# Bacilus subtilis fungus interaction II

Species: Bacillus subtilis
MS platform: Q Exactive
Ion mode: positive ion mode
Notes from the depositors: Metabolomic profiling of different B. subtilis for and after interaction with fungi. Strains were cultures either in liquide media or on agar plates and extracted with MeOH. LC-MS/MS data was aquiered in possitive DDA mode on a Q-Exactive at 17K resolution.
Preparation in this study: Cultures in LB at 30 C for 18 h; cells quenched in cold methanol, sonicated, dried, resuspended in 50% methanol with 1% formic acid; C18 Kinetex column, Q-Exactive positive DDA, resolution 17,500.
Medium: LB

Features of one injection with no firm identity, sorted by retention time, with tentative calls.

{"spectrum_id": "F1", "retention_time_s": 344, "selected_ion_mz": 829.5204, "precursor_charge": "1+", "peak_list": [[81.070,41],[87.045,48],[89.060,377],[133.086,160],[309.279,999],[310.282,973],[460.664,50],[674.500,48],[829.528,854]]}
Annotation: By mass alone: 133.086 C6H13O3+, 89.060 C4H9O2+.

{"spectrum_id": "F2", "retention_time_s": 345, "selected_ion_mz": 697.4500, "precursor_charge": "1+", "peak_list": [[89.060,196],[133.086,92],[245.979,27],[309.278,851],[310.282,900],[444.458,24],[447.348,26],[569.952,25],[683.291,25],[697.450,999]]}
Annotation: By mass alone: 133.086 C6H13O3+, 89.060 C4H9O2+.

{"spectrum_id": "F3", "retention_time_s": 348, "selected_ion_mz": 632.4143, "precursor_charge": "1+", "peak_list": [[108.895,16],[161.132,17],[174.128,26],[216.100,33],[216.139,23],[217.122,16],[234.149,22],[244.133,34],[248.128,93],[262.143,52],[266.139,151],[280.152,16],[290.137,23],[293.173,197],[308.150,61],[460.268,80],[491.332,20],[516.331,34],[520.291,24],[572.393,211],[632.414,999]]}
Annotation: Tentative composition C34H59NNaO8+. Estimated probability 0.58.
Assigned peaks: m/z 161.132 C12H17+; m/z 174.128 C12H16N+; m/z 216.100 C11H15NNaO2+; m/z 216.139 C14H18NO+; m/z 217.122 C14H17O2+; m/z 234.149 C14H20NO2+; m/z 244.133 C15H18NO2+; m/z 248.128 C14H18NO3+; m/z 266.139 C14H20NO4+; m/z 280.152 C13H23NNaO4+; m/z 290.137 C14H21NNaO4+; m/z 293.173 C15H26NaO4+; m/z 308.150 C16H22NO5+; m/z 460.268 C24H39NNaO6+; m/z 516.331 C28H47NNaO6+; m/z 520.291 C26H43NNaO8+; m/z 572.393 C32H55NNaO6+ loss of C2H4O2; m/z 632.414 C34H59NNaO8+ precursor

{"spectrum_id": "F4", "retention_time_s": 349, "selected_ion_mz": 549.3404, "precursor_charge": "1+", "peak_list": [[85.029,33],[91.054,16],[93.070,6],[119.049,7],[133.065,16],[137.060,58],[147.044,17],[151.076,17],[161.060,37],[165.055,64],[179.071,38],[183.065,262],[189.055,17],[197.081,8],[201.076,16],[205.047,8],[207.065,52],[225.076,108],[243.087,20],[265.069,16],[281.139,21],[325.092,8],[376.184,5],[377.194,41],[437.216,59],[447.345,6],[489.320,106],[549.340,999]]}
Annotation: Neutral losses: C2H4O2 to 489.320. By mass alone: 137.060 C8H9O2+, 91.054 C7H7+, 85.029 C4H5O2+.

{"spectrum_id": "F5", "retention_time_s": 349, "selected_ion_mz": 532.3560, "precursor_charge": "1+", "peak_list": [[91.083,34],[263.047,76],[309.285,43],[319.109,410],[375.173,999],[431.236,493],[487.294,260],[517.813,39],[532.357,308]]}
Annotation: Formula candidates: C31H51NO4P+ 0.77. If right, neutral C31H50NO4P, [M+H]+. Under C31H51NO4P+: main product ions: 431.236 C25H36O4P+, 375.173 C21H28O4P+, 319.109 C17H20O4P+, 263.047 C13H12O4P+.

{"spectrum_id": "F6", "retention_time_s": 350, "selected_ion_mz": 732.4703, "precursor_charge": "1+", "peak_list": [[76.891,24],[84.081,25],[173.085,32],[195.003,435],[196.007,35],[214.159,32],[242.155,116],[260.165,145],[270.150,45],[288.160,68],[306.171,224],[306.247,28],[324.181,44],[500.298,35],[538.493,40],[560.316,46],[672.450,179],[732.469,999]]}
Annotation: Neutral losses: C2H4O2 to 672.450. By mass alone: 84.081 C5H10N+.

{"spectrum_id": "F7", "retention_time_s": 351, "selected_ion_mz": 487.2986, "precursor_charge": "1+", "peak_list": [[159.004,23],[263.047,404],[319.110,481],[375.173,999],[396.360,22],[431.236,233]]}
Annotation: [M+H]+ of C29H43O4P; best candidate, uncertain: CC(C)(C)c1cc2c(c(C(C)(C)C)c1)OP(=O)(O)Oc1c(cc(C(C)(C)C)cc1C(C)(C)C)C2. Estimated probability 0.54.
Assigned peaks: m/z 263.047 C13H12O4P+; m/z 319.110 C17H20O4P+; m/z 375.173 C21H28O4P+; m/z 431.236 C25H36O4P+ loss of C4H8
Chance of each structure for C29H43O4P [M+H]+: CC(C)(C)c1cc2c(c(C(C)(C)C)c1)OP(=O)(O)Oc1c(cc(C(C)(C)C)cc1C(C)(C)C)C2: 0.54; CC(C)(C)c1ccc2c(C(C)(C)C)c1Cc1c(C(C)(C)C)ccc(c1C(C)(C)C)OP(=O)(O)O2: 0.04; COP1(=O)Oc2c(cc(C(C)(C)C)cc2C(C)(C)C)-c2cc(C(C)(C)C)cc(C(C)(C)C)c2O1: 0.04; CC(C)(C)c1cc2c(c(C(C)(C)C)c1)Cc1c(cc(C(C)(C)C)cc1C(C)(C)C)OP(=O)(O)O2: 0.04; something else: 0.34

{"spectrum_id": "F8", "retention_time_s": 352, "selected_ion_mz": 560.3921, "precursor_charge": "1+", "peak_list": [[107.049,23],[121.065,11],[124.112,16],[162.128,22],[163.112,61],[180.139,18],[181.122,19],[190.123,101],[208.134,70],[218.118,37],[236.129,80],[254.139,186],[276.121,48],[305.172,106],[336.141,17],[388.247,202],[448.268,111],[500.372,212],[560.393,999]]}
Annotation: Tentative composition C31H55NNaO6+. Estimated probability 0.66.
Assigned peaks: m/z 107.049 C7H7O+; m/z 121.065 C8H9O+; m/z 124.112 C8H14N+; m/z 162.128 C11H16N+; m/z 163.112 C11H15O+; m/z 180.139 C11H18NO+; m/z 181.122 C11H17O2+; m/z 190.123 C12H16NO+; m/z 208.134 C12H18NO2+; m/z 218.118 C13H16NO2+; m/z 236.129 C13H18NO3+; m/z 254.139 C13H20NO4+; m/z 276.121 C13H19NNaO4+; m/z 305.172 C16H26NaO4+; m/z 388.247 C21H35NNaO4+; m/z 448.268 C23H39NNaO6+; m/z 500.372 C29H51NNaO4+ loss of C2H4O2; m/z 560.393 C31H55NNaO6+ precursor

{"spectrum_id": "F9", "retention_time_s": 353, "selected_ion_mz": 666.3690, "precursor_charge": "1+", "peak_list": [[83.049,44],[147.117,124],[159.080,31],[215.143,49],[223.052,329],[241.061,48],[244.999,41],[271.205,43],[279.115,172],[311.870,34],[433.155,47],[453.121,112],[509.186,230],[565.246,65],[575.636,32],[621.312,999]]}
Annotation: Neutral losses: C2H7N to 621.312. By mass alone: 147.117 C11H15+.

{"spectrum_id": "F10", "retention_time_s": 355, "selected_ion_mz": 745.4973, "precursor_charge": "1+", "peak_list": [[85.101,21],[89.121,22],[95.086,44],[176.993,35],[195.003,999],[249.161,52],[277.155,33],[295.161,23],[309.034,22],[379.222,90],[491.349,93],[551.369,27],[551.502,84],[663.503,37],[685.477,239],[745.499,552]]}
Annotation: Tentative composition C38H75NaO10P+. Estimated probability 0.54.
Assigned peaks: m/z 95.086 C7H11+; m/z 195.003 C3H9NaO6P+; m/z 379.222 C16H37NaO6P+; m/z 551.502 C33H68NaO4+; m/z 685.477 C36H71NaO8P+ loss of C2H4O2; m/z 745.499 C38H75NaO10P+ precursor

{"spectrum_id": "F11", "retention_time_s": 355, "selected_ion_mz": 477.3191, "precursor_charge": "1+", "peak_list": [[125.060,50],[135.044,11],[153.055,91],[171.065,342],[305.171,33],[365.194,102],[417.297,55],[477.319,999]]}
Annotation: C26H46NaO6+; most likely C26H46O6 as [M+Na]+. No structure assigned. Estimated probability 0.90.
Assigned peaks: m/z 125.060 C7H9O2+; m/z 153.055 C8H9O3+; m/z 171.065 C8H11O4+; m/z 365.194 C18H30NaO6+; m/z 417.297 C24H42NaO4+ loss of C2H4O2; m/z 477.319 C26H46NaO6+ precursor
Chance of each structure for C26H46O6 [M+Na]+: CCCCC(CC)COC(=O)C1CCC(OC(C)=O)CC1C(=O)OCC(CC)CCCC (in silico): 0.06; CCCCC(CC)COC(=O)C1CC(OC(C)=O)CC(C(=O)OCC(CC)CCCC)C1 (in silico): 0.04; something else: 0.90

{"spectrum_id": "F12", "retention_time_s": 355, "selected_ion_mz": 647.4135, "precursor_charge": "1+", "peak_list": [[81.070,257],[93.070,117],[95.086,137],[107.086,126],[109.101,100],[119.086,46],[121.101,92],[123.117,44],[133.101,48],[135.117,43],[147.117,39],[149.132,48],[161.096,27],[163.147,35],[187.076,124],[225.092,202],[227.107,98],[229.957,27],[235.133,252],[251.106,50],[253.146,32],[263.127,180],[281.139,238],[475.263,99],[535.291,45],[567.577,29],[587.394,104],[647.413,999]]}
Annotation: Tentative composition C35H60NaO9+. This scan alone may not settle the call. Estimated probability 0.74.
Assigned peaks: m/z 81.070 C6H9+; m/z 93.070 C7H9+; m/z 95.086 C7H11+; m/z 107.086 C8H11+; m/z 109.101 C8H13+; m/z 119.086 C9H11+; m/z 121.101 C9H13+; m/z 123.117 C9H15+; m/z 133.101 C10H13+; m/z 135.117 C10H15+; m/z 147.117 C11H15+; m/z 149.132 C11H17+; m/z 161.096 C11H13O+; m/z 187.076 C12H11O2+; m/z 225.092 C15H13O2+; m/z 227.107 C15H15O2+; m/z 235.133 C14H19O3+; m/z 251.106 C17H15O2+; m/z 281.139 C15H21O5+; m/z 587.394 C33H56NaO7+ loss of C2H4O2; m/z 647.413 C35H60NaO9+ precursor

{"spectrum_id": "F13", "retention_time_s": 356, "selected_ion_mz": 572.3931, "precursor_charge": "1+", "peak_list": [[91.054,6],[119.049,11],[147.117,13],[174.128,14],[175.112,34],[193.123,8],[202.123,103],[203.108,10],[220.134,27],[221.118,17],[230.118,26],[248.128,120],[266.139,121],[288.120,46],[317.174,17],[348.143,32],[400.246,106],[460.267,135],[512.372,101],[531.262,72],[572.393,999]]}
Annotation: Neutral losses: C2H4O2 to 512.372. By mass alone: 174.128 C12H16N+, 147.117 C11H15+.

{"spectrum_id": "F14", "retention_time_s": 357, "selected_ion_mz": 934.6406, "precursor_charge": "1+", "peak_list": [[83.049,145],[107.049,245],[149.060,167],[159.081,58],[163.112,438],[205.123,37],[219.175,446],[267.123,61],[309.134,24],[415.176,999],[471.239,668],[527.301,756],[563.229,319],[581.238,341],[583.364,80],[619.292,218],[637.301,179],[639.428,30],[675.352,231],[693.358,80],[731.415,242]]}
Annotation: [M+NH4]+ of C56H84O10, probably CC(C)(C)c1cc(CCC(=O)OCC(CO)(COC(=O)CCc2cc(C(C)(C)C)c(O)c(C(C)(C)C)c2)COC(=O)CCc2cc(C(C)(C)C)c(O)c(C(C)(C)C)c2)cc(C(C)(C)C)c1O. Estimated probability 0.75.
Assigned peaks: m/z 83.049 C5H7O+; m/z 107.049 C7H7O+ hydroxybenzyl; m/z 149.060 C9H9O2+; m/z 159.081 C11H11O+; m/z 163.112 C11H15O+; m/z 219.175 C15H23O+; m/z 267.123 C14H19O5+; m/z 415.176 C23H27O7+; m/z 471.239 C27H35O7+; m/z 527.301 C31H43O7+; m/z 581.238 C32H37O10+; m/z 583.364 C35H51O7+; m/z 637.301 C36H45O10+
Chance of each structure for C56H84O10 [M+NH4]+: CC(C)(C)c1cc(CCC(=O)OCC(CO)(COC(=O)CCc2cc(C(C)(C)C)c(O)c(C(C)(C)C)c2)COC(=O)CCc2cc(C(C)(C)C)c(O)c(C(C)(C)C)c2)cc(C(C)(C)C)c1O: 0.75; something else: 0.25

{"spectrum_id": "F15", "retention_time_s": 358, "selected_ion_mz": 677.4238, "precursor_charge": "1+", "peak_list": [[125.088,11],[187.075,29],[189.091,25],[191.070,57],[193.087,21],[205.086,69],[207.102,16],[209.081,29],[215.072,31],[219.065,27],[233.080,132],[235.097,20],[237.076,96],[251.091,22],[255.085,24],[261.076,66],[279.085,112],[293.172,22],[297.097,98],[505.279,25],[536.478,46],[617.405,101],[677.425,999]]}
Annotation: No confident match or formula.

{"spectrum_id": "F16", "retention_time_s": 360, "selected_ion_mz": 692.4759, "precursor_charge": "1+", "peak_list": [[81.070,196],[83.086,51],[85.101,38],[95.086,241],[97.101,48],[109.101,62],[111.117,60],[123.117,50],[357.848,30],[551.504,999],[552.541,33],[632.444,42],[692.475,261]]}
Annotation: Formula candidates: C36H70NO9S+ 0.10. By mass alone: 111.117 C8H15+, 109.101 C8H13+, 95.086 C7H11+, 83.086 C6H11+, 81.070 C6H9+.

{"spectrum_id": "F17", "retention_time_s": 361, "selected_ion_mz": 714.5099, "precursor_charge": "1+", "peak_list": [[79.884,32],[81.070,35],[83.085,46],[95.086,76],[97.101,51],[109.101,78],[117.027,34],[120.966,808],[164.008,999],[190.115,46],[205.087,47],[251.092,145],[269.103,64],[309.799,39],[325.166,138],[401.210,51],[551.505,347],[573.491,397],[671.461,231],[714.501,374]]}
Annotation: Neutral losses: C2H8NO4P to 573.491. By mass alone: 109.101 C8H13+, 97.101 C7H13+, 95.086 C7H11+.

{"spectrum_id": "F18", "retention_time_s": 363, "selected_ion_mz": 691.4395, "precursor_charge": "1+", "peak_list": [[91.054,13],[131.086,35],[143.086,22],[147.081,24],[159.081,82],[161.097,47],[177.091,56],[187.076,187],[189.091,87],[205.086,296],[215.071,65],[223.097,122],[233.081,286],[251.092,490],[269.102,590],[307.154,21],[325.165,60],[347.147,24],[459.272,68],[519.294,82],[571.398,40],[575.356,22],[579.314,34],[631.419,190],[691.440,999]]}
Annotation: Formula candidates: C37H64NaO10+ 0.33. Neutral losses: C2H4O2 to 631.419. By mass alone: 131.086 C10H11+.

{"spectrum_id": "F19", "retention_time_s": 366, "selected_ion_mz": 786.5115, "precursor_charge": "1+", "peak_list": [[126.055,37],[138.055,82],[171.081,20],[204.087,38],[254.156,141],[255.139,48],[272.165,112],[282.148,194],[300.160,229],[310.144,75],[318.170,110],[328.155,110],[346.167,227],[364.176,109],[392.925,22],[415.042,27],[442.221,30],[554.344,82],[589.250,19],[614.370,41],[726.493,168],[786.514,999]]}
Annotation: By mass alone: 138.055 C7H8NO2+, 126.055 C6H8NO2+.
